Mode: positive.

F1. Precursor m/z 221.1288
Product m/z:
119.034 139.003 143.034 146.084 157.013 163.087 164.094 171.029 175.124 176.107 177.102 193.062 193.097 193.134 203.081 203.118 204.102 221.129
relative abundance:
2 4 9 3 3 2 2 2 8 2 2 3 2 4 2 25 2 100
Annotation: No confident formula. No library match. RT = 2.3 min

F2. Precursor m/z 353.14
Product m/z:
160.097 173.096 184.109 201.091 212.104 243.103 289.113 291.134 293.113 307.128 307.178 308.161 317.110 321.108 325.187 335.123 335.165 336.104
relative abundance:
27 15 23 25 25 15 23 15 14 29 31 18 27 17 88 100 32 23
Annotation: No confident formula. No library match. RT = 2.3 min

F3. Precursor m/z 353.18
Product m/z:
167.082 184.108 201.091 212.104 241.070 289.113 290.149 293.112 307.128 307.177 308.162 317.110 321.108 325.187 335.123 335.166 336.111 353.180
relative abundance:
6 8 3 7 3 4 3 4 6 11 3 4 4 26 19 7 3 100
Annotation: Small ions: 167.082 C8H11N2O2+. No confident formula. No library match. RT = 2.5 min

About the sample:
Source given for the study: environmental samples
Acquired on: Q Exactive
Study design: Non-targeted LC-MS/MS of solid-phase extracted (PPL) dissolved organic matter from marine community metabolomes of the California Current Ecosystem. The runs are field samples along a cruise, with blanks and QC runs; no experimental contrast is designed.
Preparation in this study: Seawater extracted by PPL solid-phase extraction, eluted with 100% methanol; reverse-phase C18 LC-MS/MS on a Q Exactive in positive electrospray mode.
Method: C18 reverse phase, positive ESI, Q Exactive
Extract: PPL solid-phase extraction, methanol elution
Latitude and longitude as deposited: 34.85 N, 121.42 W
Material: seawater dissolved organic matter
Project: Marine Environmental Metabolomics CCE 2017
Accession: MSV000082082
